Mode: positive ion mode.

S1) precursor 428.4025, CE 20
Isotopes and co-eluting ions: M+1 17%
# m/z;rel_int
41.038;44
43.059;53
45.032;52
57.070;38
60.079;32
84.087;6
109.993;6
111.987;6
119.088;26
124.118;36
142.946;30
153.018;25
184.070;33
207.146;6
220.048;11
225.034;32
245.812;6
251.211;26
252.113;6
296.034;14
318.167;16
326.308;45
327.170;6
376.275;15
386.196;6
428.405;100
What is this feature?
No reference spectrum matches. No formula scored well. Low-mass fragments fit 60.079 C3H10N+, 57.070 C4H9+, 45.032 C2H5O+, 41.038 C3H5+. tR 14.1 min.

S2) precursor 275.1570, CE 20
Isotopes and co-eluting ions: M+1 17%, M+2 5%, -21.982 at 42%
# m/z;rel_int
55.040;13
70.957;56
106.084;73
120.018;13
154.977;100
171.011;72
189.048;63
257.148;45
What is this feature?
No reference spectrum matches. No formula scored well. Mass differences fit H2O to 257.148. Low-mass fragments fit 106.084 C4H12NO2+. tR 14.2 min.

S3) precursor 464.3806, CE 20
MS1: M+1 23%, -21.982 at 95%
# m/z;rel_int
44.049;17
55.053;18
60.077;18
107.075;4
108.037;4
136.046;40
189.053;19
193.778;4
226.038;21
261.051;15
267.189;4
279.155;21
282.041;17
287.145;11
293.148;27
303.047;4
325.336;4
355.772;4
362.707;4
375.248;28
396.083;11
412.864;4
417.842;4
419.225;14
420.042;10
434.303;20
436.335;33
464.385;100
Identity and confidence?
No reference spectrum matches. No formula scored well. Low-mass fragments fit 55.053 C4H7+, 44.049 C2H6N+. tR 14.5 min.

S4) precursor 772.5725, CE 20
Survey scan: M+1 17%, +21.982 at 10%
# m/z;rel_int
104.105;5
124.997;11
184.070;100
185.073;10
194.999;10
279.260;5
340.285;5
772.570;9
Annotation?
Best ion formula, uncertain: C43H83NO8P+. tR 14.7 min.
Assigned peaks: 104.105: C5H14NO+; 124.997: C2H6O4P+; 184.070: C5H15NO4P+; 340.285: C20H38NO3+

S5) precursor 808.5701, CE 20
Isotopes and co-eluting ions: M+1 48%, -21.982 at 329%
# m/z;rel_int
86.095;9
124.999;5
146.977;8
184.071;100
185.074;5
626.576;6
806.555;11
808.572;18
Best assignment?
A weak lead: PC 38:6, C46H80NO8P, [M+H]+. The selected precursor is its M+2 isotope peak. (p = 0.53). tR 14.8 min.

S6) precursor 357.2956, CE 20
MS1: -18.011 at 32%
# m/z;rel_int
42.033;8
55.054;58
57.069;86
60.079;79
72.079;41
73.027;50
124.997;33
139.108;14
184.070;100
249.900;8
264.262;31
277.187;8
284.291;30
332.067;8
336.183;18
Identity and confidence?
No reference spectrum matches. No formula scored well. Low-mass fragments fit 73.027 C3H5O2+, 72.079 C4H10N+, 60.079 C3H10N+, 57.069 C4H9+, 55.054 C4H7+, 42.033 C2H4N+. tR 15.0 min.

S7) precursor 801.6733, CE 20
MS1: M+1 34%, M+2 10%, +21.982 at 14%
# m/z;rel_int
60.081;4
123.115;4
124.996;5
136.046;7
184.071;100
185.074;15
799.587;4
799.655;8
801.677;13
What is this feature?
Likely formula C46H93N2O6P ([M+H]+, ion C46H94N2O6P+). (p = 0.81). tR 15.0 min.
Assigned peaks: 60.081: C3H10N+; 123.115: C9H15+; 124.996: C4HN2O3+; 184.071: C5H15NO4P+; 801.677: C46H94N2O6P+ (precursor)

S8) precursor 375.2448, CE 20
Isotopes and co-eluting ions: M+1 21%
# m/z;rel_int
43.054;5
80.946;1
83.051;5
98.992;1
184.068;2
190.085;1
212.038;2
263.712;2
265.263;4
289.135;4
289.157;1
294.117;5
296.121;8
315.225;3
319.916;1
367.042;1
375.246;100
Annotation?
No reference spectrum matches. No formula scored well. Mass differences fit C2H4O2 to 315.225. Low-mass fragments fit 43.054 C3H7+. tR 15.2 min.

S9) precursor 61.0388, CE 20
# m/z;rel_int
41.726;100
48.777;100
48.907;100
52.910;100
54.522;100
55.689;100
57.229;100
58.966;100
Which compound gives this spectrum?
Best ion formula, uncertain: CH5N2O+. Much of the strong signal is not assigned to this ion. tR 15.3 min.

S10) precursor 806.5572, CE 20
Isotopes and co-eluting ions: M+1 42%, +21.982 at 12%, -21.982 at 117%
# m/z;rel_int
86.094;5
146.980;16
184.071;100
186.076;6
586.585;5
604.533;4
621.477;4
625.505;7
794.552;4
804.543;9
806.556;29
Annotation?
Likely the lipid PC 38:6 (C46H80NO8P, [M+H]+). (p = 0.75). tR 15.3 min.
Assigned peaks: 86.094: C5H12N+; 184.071: C5H15NO4P+; 586.585: C40H76NO+; 806.556: C46H81NO8P+ (precursor)

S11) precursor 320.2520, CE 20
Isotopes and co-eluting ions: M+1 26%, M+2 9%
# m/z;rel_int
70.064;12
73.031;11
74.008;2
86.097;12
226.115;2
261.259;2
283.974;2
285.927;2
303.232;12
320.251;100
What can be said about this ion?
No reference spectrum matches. No formula scored well. Low-mass fragments fit 86.097 C5H12N+, 70.064 C4H8N+. Often a marker: 86.097 (leucine or isoleucine immonium), 70.064 (proline immonium); isomers are possible. tR 15.8 min.

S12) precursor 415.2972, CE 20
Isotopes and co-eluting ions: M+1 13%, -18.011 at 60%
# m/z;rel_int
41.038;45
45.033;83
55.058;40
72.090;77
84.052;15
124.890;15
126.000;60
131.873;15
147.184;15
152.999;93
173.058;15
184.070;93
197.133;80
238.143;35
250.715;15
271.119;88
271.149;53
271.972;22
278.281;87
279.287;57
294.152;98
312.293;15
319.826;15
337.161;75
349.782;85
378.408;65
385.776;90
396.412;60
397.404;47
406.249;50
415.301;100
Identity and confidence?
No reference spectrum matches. No formula scored well. Low-mass fragments fit 45.033 C2H5O+, 41.038 C3H5+. tR 16.2 min.

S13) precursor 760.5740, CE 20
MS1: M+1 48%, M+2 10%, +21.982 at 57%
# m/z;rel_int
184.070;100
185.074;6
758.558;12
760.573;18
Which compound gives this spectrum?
Likely formula C42H82NO8P ([M+H]+, ion C42H83NO8P+). Class: Glycerophospholipids. This scan alone may not settle the call. (p = 0.81). tR 16.2 min.
Assigned peaks: 184.070: C5H15NO4P+; 760.573: C42H83NO8P+ (precursor)

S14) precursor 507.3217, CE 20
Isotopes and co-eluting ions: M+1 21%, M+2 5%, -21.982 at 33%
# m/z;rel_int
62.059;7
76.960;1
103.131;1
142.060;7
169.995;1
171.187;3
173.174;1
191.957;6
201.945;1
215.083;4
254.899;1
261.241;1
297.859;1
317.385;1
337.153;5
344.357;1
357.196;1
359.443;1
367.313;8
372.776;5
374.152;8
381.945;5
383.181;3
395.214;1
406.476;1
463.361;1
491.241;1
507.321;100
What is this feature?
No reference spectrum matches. No formula scored well. Low-mass fragments fit 173.174 C8H21N4+, 62.059 C2H8NO+. tR 16.4 min.

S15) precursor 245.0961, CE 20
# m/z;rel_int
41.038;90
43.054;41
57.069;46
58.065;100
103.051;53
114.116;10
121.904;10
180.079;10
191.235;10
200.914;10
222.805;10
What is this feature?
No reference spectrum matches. Candidate ion formulas, none certain: C10H17N2O3S+ 0.12; C6H17N2O8+ 0.12. Low-mass fragments fit 58.065 C3H8N+, 57.069 C4H9+, 43.054 C3H7+, 41.038 C3H5+. tR 16.5 min.

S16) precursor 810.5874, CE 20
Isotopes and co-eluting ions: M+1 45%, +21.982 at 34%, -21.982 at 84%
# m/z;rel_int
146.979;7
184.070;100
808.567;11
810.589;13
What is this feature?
Likely formula C46H84NO8P ([M+H]+, ion C46H85NO8P+). Class: Glycerophospholipids. This scan alone may not settle the call. (p = 0.84). tR 16.5 min.
Assigned peaks: 184.070: C5H15NO4P+; 810.589: C46H85NO8P+ (precursor)

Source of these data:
Organism or sample type: Homo sapiens
Acquired on: Bruker TIMS tof MS
Material: urine
Extract: untreated raw urine
This injection: factor: Metabolite peak Area; sample source: Urine; chromatography: Reversed phase; Bruker Intensity Solo 1.8 C18-2 (2.1 × 100 mm 1.8 μm 90 Å)
Title: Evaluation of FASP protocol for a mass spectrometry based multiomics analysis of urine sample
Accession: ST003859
